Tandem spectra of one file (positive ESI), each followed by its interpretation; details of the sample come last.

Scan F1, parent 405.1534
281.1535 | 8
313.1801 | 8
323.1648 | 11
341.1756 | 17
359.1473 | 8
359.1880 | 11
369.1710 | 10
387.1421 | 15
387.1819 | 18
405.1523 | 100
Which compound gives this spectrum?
Ion formula probably C21H25O8+. A better scan would help confirm this. Confidence 0.81. Elutes at 6.4 min.
Peaks:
  m/z 405.1523 C21H25O8+ (precursor)
  m/z 281.1535 C19H21O2+

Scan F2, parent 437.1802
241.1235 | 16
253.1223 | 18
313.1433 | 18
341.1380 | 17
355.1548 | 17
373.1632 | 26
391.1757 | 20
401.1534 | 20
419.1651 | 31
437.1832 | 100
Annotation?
C22H29O9+; most likely C22H28O9 as [M+H]+. No structure assigned. Class: Prenol lipids. Confidence 0.89. Elutes at 6.3 min.
Peaks:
  m/z 437.1832 C22H29O9+ (precursor)
  m/z 391.1757 C21H27O7+ (loss of CH2O2)
  m/z 355.1548 C21H23O5+ (loss of CH6O4)
  m/z 341.1380 C20H21O5+ (loss of C2H8O4)
  m/z 313.1433 C19H21O4+
  m/z 253.1223 C17H17O2+
  m/z 241.1235 C16H17O2+

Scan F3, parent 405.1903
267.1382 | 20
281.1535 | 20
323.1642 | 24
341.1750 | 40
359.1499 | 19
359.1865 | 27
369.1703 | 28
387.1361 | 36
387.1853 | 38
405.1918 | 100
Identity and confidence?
C22H29O7+; most likely C22H28O7 as [M+H]+. No structure assigned. Confidence 0.82. Elutes at 6.2 min.
Peaks:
  m/z 405.1918 C22H29O7+ (precursor)
  m/z 369.1703 C22H25O5+ (loss of 2 H2O)
  m/z 359.1865 C21H27O5+ (loss of CH2O2)
  m/z 359.1499 C20H23O6+ (loss of C2H6O)
  m/z 341.1750 C21H25O4+ (loss of CH2O2 + H2O)
  m/z 323.1642 C21H23O3+ (loss of CH6O4)
  m/z 281.1535 C19H21O2+
  m/z 267.1382 C18H19O2+

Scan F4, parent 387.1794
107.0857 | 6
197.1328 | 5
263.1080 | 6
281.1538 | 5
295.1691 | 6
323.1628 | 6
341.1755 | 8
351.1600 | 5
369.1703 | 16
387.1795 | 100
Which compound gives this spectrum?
Ion formula probably C22H27O6+. Confidence 0.64. Elutes at 7.1 min.
Peaks:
  m/z 387.1795 C22H27O6+ (precursor)
  m/z 369.1703 C22H25O5+ (loss of H2O)
  m/z 351.1600 C22H23O4+ (loss of 2 H2O)
  m/z 341.1755 C21H25O4+ (loss of CH2O2)
  m/z 295.1691 C20H23O2+ (loss of C2H4O4)
  m/z 281.1538 C19H21O2+
  m/z 197.1328 C15H17+
  m/z 107.0857 C8H11+

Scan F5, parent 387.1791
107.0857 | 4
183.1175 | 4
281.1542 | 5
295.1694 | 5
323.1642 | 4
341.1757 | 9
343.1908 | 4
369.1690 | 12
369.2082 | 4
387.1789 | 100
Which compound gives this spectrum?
Ion formula C22H27O6+; adduct and structure open. A better scan would help confirm this. Confidence 0.95. Elutes at 7.5 min.
Peaks:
  m/z 387.1789 C22H27O6+ (precursor)
  m/z 369.1690 C22H25O5+ (loss of H2O)
  m/z 343.1908 C21H27O4+ (loss of CO2)
  m/z 341.1757 C21H25O4+ (loss of CH2O2)
  m/z 323.1642 C21H23O3+ (loss of CH2O2 + H2O)
  m/z 295.1694 C20H23O2+ (loss of C2H4O4)
  m/z 281.1542 C19H21O2+
  m/z 183.1175 C14H15+
  m/z 107.0857 C8H11+

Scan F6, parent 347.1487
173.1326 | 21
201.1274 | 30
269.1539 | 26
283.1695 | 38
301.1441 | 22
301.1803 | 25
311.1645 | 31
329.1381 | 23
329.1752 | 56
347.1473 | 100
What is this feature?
C19H23O6+; most likely C19H22O6 as [M+H]+. No structure assigned. Confidence 0.92. Elutes at 6.8 min.
Peaks:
  m/z 347.1473 C19H23O6+ (precursor)
  m/z 329.1381 C19H21O5+ (loss of H2O)
  m/z 301.1441 C18H21O4+ (loss of CH2O2)
  m/z 269.1539 C18H21O2+ (loss of CH2O4)
  m/z 201.1274 C14H17O+
  m/z 173.1326 C13H17+

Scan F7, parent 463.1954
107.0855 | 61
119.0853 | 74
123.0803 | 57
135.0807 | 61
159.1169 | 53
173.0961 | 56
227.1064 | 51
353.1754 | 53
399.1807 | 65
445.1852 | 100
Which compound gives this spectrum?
C24H31O9+; most likely C24H30O9 as [M+H]+. No structure assigned. A better scan would help confirm this. Confidence 0.75. Elutes at 6.3 min.
Peaks:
  m/z 445.1852 C24H29O8+ (loss of H2O)
  m/z 399.1807 C23H27O6+ (loss of CH2O2 + H2O)
  m/z 353.1754 C22H25O4+
  m/z 227.1064 C15H15O2+
  m/z 173.0961 C12H13O+
  m/z 159.1169 C12H15+
  m/z 135.0807 C9H11O+
  m/z 123.0803 C8H11O+
  m/z 119.0853 C9H11+
  m/z 107.0855 C8H11+

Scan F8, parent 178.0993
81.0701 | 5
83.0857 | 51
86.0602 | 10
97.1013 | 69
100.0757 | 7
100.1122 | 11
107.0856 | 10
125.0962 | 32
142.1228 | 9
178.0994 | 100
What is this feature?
Tentatively 8-chlorooctanamide, NC(=O)CCCCCCCCl (C8H16ClNO, [M+H]+). Class: Fatty Acyls. Confidence 0.64. Elutes at 6.6 min.
Candidates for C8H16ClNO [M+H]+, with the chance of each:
  8-chlorooctanamide, NC(=O)CCCCCCCCl 64%
  none of these 36%
Peaks:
  m/z 178.0994 C8H17ClNO+ (precursor)
  m/z 142.1228 C8H16NO+ (loss of HCl)
  m/z 100.1122 C6H14N+ (loss of C2H3ClO)
  m/z 100.0757 C5H10NO+ (loss of C3H7Cl)
  m/z 97.1013 C7H13+ (loss of CH4ClNO)
  m/z 86.0602 C4H8NO+ (loss of C4H9Cl)
  m/z 83.0857 C6H11+ (loss of C2H6ClNO)
  m/z 81.0701 C6H9+ (loss of C2H8ClNO)

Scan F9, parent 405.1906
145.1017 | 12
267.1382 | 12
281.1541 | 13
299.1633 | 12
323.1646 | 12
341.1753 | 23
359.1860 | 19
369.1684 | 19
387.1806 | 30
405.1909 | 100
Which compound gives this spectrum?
C22H29O7+; most likely C22H28O7 as [M+H]+. No structure assigned. Confidence 0.80. Elutes at 6.8 min.
Peaks:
  m/z 405.1909 C22H29O7+ (precursor)
  m/z 387.1806 C22H27O6+ (loss of H2O)
  m/z 359.1860 C21H27O5+ (loss of CH2O2)
  m/z 341.1753 C21H25O4+ (loss of CH2O2 + H2O)
  m/z 323.1646 C21H23O3+ (loss of CH6O4)
  m/z 281.1541 C19H21O2+
  m/z 267.1382 C18H19O2+
  m/z 145.1017 C11H13+

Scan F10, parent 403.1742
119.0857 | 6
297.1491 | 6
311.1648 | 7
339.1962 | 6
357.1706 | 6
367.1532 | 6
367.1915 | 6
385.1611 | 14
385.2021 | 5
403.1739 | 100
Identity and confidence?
Ion formula probably C22H27O7+. A better scan would help confirm this. Confidence 0.81. Elutes at 7.2 min.
Peaks:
  m/z 403.1739 C22H27O7+ (precursor)
  m/z 367.1532 C22H23O5+ (loss of 2 H2O)
  m/z 357.1706 C21H25O5+ (loss of CH2O2)
  m/z 311.1648 C20H23O3+ (loss of C2H4O4)
  m/z 297.1491 C19H21O3+
  m/z 119.0857 C9H11+

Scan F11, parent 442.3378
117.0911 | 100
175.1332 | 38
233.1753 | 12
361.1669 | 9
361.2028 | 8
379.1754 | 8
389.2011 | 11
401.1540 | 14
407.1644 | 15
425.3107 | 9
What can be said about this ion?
Ion formula probably C21H48NO8+. Another ion of the same compound would help confirm this. Confidence 0.88. Elutes at 7.1 min.
Peaks:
  m/z 425.3107 C21H45O8+ (loss of NH3)
  m/z 233.1753 C12H25O4+
  m/z 175.1332 C9H19O3+
  m/z 117.0911 C6H13O2+

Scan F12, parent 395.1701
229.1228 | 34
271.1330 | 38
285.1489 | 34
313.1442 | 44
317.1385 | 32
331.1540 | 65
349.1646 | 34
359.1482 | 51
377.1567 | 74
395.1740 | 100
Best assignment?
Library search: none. Formula: undetermined. Losses from the precursor: 2 H2O to 359.1482, CH2O2 to 349.1646, CH2O2 + H2O to 331.1540. Elutes at 6.4 min.

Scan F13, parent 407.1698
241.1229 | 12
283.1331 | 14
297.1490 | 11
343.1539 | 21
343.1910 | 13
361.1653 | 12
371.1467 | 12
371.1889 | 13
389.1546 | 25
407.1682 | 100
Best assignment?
C21H27O8+; most likely C21H26O8 as [M+H]+. No structure assigned. Confidence 0.81. Elutes at 6.4 min.
Peaks:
  m/z 407.1682 C21H27O8+ (precursor)
  m/z 361.1653 C20H25O6+ (loss of CH2O2)
  m/z 343.1539 C20H23O5+ (loss of CH2O2 + H2O)
  m/z 297.1490 C19H21O3+
  m/z 283.1331 C18H19O3+
  m/z 241.1229 C16H17O2+

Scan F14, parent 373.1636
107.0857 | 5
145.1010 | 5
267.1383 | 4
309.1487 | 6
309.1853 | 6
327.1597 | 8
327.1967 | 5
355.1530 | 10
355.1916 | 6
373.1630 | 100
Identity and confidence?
Ion formula probably C19H26NaO6+. Another ion of the same compound would help confirm this. Confidence 0.75. Elutes at 7.1 min.
Peaks:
  m/z 373.1630 C19H26NaO6+ (precursor)
  m/z 355.1530 C19H24NaO5+ (loss of H2O)
  m/z 267.1383 C18H19O2+
  m/z 145.1010 C11H13+
  m/z 107.0857 C8H11+

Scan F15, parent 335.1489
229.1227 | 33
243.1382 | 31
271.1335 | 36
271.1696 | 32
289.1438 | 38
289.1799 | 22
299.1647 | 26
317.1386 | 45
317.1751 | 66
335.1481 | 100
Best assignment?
C18H23O6+; most likely C18H22O6 as [M+H]+. No structure assigned. Confidence 0.74. Elutes at 6.5 min.
Peaks:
  m/z 335.1481 C18H23O6+ (precursor)
  m/z 317.1386 C18H21O5+ (loss of H2O)
  m/z 289.1438 C17H21O4+ (loss of CH2O2)
  m/z 271.1335 C17H19O3+ (loss of CH2O2 + H2O)
  m/z 243.1382 C16H19O2+ (loss of C2H4O4)
  m/z 229.1227 C15H17O2+

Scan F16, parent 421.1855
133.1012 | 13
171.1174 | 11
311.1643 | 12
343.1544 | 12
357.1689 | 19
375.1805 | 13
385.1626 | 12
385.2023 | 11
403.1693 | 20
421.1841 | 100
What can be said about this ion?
C22H29O8+; most likely C22H28O8 as [M+H]+. No structure assigned. Confidence 0.82. Elutes at 7.5 min.
Peaks:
  m/z 421.1841 C22H29O8+ (precursor)
  m/z 375.1805 C21H27O6+ (loss of CH2O2)
  m/z 357.1689 C21H25O5+ (loss of CH2O2 + H2O)
  m/z 343.1544 C20H23O5+ (loss of C2H6O3)
  m/z 311.1643 C20H23O3+
  m/z 171.1174 C13H15+
  m/z 133.1012 C10H13+

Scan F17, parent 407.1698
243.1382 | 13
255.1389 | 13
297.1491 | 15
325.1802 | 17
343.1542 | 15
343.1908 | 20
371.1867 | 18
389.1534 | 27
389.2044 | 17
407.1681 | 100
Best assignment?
C21H27O8+; most likely C21H26O8 as [M+H]+. No structure assigned. Confidence 0.83. Elutes at 7.0 min.
Peaks:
  m/z 407.1681 C21H27O8+ (precursor)
  m/z 343.1542 C20H23O5+ (loss of CH2O2 + H2O)
  m/z 297.1491 C19H21O3+
  m/z 255.1389 C17H19O2+
  m/z 243.1382 C16H19O2+

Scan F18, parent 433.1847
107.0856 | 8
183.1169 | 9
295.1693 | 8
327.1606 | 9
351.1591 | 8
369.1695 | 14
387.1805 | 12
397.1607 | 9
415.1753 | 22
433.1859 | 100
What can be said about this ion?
C23H29O8+; most likely C23H28O8 as [M+H]+. No structure assigned. A better scan would help confirm this. Confidence 0.75. Elutes at 6.2 min.
Peaks:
  m/z 433.1859 C23H29O8+ (precursor)
  m/z 415.1753 C23H27O7+ (loss of H2O)
  m/z 387.1805 C22H27O6+ (loss of CH2O2)
  m/z 369.1695 C22H25O5+ (loss of CH2O2 + H2O)
  m/z 351.1591 C22H23O4+ (loss of CH6O4)
  m/z 295.1693 C20H23O2+
  m/z 183.1169 C14H15+
  m/z 107.0856 C8H11+

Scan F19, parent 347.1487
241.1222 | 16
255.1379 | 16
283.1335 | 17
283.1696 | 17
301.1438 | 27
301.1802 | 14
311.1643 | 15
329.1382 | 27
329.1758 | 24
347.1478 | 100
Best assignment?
C19H23O6+; most likely C19H22O6 as [M+H]+. No structure assigned. Confidence 0.78. Elutes at 6.2 min.
Candidates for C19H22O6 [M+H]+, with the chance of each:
  Gibberellic acid, C=C1CC23CC1(O)CCC2C12C=CC(O)C(C)(C(=O)O1)C2C3C(=O)O 17%
  Ponalactone A, CC(C)C1OC(=O)C=C2C1=CC1OC(=O)C3(C)C(O)C4OC4C2(C)C13 6%
  none of these 77%
Peaks:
  m/z 347.1478 C19H23O6+ (precursor)
  m/z 329.1382 C19H21O5+ (loss of H2O)
  m/z 301.1438 C18H21O4+ (loss of CH2O2)
  m/z 283.1335 C18H19O3+ (loss of CH2O2 + H2O)
  m/z 255.1379 C17H19O2+ (loss of C2H4O4)
  m/z 241.1222 C16H17O2+

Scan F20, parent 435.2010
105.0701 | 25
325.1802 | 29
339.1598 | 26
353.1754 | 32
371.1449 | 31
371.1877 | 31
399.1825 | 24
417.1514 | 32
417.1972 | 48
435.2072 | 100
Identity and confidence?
Ion formula probably C23H31O8+. Confidence 0.56. Elutes at 6.4 min.
Peaks:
  m/z 353.1754 C22H25O4+ (loss of CH6O4)
  m/z 339.1598 C21H23O4+ (loss of C2H8O4)
  m/z 325.1802 C21H25O3+
  m/z 105.0701 C8H9+

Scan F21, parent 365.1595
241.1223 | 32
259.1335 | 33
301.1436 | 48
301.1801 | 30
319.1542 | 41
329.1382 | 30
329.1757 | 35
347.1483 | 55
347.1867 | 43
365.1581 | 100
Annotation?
C19H25O7+; most likely C19H24O7 as [M+H]+. No structure assigned. Confidence 0.89. Elutes at 6.6 min.
Peaks:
  m/z 365.1581 C19H25O7+ (precursor)
  m/z 347.1483 C19H23O6+ (loss of H2O)
  m/z 329.1382 C19H21O5+ (loss of 2 H2O)
  m/z 319.1542 C18H23O5+ (loss of CH2O2)
  m/z 301.1436 C18H21O4+ (loss of CH2O2 + H2O)
  m/z 259.1335 C16H19O3+
  m/z 241.1223 C16H17O2+

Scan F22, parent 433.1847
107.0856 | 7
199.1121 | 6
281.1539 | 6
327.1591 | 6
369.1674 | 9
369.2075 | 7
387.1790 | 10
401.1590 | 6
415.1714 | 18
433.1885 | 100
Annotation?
Ion formula probably C23H29O8+. A better scan would help confirm this. Confidence 0.87. Elutes at 6.8 min.
Peaks:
  m/z 433.1885 C23H29O8+ (precursor)
  m/z 401.1590 C22H25O7+ (loss of CH4O)
  m/z 327.1591 C20H23O4+
  m/z 281.1539 C19H21O2+
  m/z 199.1121 C14H15O+
  m/z 107.0856 C8H11+

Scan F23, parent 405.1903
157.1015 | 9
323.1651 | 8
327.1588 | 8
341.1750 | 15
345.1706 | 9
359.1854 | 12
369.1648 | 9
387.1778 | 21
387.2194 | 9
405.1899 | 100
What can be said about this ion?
C22H29O7+; most likely C22H28O7 as [M+H]+. No structure assigned. Confidence 0.86. Elutes at 7.4 min.
Peaks:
  m/z 405.1899 C22H29O7+ (precursor)
  m/z 359.1854 C21H27O5+ (loss of CH2O2)
  m/z 345.1706 C20H25O5+ (loss of C2H4O2)
  m/z 341.1750 C21H25O4+ (loss of CH2O2 + H2O)
  m/z 327.1588 C20H23O4+ (loss of C2H6O3)
  m/z 323.1651 C21H23O3+ (loss of CH6O4)
  m/z 157.1015 C12H13+

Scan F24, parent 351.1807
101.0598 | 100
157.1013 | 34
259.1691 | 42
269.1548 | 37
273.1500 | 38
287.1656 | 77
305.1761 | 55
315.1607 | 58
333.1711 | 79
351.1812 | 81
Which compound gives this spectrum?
C19H27O6+; most likely C19H26O6 as [M+H]+. No structure assigned. Confidence 0.85. Elutes at 7.2 min.
Peaks:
  m/z 351.1812 C19H27O6+ (precursor)
  m/z 333.1711 C19H25O5+ (loss of H2O)
  m/z 305.1761 C18H25O4+ (loss of CH2O2)
  m/z 259.1691 C17H23O2+ (loss of C2H4O4)
  m/z 157.1013 C12H13+
  m/z 101.0598 C5H9O2+

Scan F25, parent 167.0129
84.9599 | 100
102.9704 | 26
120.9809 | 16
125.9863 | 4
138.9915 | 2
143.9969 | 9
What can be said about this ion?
Reads as inorganic or metal-containing ion. Confidence 0.80. Elutes at 7.4 min.

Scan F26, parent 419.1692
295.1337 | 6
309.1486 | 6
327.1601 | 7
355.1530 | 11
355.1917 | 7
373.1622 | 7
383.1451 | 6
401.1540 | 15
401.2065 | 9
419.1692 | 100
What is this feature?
Ion formula probably C22H27O8+. A better scan would help confirm this. Confidence 0.83. Elutes at 6.3 min.
Peaks:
  m/z 419.1692 C22H27O8+ (precursor)
  m/z 327.1601 C20H23O4+ (loss of C2H4O4)
  m/z 309.1486 C20H21O3+
  m/z 295.1337 C19H19O3+

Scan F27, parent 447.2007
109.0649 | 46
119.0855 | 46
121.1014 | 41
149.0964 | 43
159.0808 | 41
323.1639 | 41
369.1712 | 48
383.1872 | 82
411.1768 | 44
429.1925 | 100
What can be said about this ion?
Ion formula probably C24H31O8+. Confidence 0.86. Elutes at 6.7 min.
Peaks:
  m/z 429.1925 C24H29O7+ (loss of H2O)
  m/z 369.1712 C22H25O5+ (loss of C2H6O3)
  m/z 323.1639 C21H23O3+
  m/z 159.0808 C11H11O+
  m/z 149.0964 C10H13O+
  m/z 121.1014 C9H13+
  m/z 119.0855 C9H11+
  m/z 109.0649 C7H9O+

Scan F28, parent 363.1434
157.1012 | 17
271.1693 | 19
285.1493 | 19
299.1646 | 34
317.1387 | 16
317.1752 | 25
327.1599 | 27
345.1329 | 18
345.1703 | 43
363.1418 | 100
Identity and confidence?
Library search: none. Formula: undetermined. Losses from the precursor: H2O to 345.1329, CH2O2 to 317.1387. By mass alone: 157.1012 C12H13+. Elutes at 6.3 min.

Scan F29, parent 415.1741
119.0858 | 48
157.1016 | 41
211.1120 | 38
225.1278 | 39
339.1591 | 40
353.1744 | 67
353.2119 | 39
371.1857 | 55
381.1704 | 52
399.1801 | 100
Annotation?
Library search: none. Ranked ion formulas (unconfirmed): C23H27O7+ 0.20. Losses from the precursor: CO2 to 371.1857. By mass alone: 157.1016 C12H13+, 119.0858 C9H11+. Elutes at 7.1 min.

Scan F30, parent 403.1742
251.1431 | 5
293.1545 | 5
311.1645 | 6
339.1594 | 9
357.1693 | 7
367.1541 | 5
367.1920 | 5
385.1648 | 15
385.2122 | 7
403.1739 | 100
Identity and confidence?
Ion formula C22H27O7+; adduct and structure open. A better scan would help confirm this. Confidence 0.94. Elutes at 6.6 min.
Peaks:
  m/z 403.1739 C22H27O7+ (precursor)
  m/z 385.1648 C22H25O6+ (loss of H2O)
  m/z 367.1541 C22H23O5+ (loss of 2 H2O)
  m/z 357.1693 C21H25O5+ (loss of CH2O2)
  m/z 339.1594 C21H23O4+ (loss of CH2O2 + H2O)
  m/z 311.1645 C20H23O3+ (loss of C2H4O4)
  m/z 293.1545 C20H21O2+
  m/z 251.1431 C18H19O+

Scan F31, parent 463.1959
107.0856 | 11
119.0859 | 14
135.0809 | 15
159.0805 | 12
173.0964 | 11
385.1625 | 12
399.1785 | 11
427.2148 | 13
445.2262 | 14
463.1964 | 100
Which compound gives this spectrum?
Ion formula probably C24H31O9+. Confidence 0.81. Elutes at 7.2 min.
Peaks:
  m/z 463.1964 C24H31O9+ (precursor)
  m/z 173.0964 C12H13O+
  m/z 159.0805 C11H11O+
  m/z 135.0809 C9H11O+
  m/z 119.0859 C9H11+
  m/z 107.0856 C8H11+

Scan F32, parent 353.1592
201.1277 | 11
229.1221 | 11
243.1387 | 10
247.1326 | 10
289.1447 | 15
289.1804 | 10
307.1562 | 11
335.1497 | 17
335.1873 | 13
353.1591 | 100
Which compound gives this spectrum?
C18H25O7+; most likely C18H24O7 as [M+H]+. No structure assigned. Confidence 0.86. Elutes at 7.0 min.
Peaks:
  m/z 353.1591 C18H25O7+ (precursor)
  m/z 335.1497 C18H23O6+ (loss of H2O)
  m/z 289.1447 C17H21O4+ (loss of CH2O2 + H2O)
  m/z 247.1326 C15H19O3+
  m/z 243.1387 C16H19O2+
  m/z 229.1221 C15H17O2+
  m/z 201.1277 C14H17O+

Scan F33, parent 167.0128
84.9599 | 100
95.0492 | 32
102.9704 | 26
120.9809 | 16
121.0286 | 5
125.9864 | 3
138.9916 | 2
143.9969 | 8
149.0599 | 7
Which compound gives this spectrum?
Reads as inorganic or metal-containing ion. Confidence 0.80. Elutes at 6.8 min.

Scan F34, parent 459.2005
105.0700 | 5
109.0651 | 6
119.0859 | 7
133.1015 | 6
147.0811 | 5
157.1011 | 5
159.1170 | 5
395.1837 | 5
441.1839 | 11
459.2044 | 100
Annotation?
Ion formula probably C25H31O8+. A better scan would help confirm this. Confidence 0.80. Elutes at 7.2 min.
Peaks:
  m/z 459.2044 C25H31O8+ (precursor)
  m/z 159.1170 C12H15+
  m/z 157.1011 C12H13+
  m/z 147.0811 C10H11O+
  m/z 133.1015 C10H13+
  m/z 119.0859 C9H11+
  m/z 109.0651 C7H9O+
  m/z 105.0700 C8H9+

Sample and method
Source given for the study: environmental samples
Acquired on: Q Exactive
Preparation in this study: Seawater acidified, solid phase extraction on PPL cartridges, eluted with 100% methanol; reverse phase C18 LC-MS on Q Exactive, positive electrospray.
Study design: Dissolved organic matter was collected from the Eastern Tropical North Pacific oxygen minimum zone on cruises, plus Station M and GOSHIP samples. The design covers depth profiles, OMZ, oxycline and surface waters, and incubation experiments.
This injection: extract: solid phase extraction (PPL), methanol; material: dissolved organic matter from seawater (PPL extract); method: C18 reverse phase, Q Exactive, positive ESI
Title: Lab ETNP 2017 and 2018
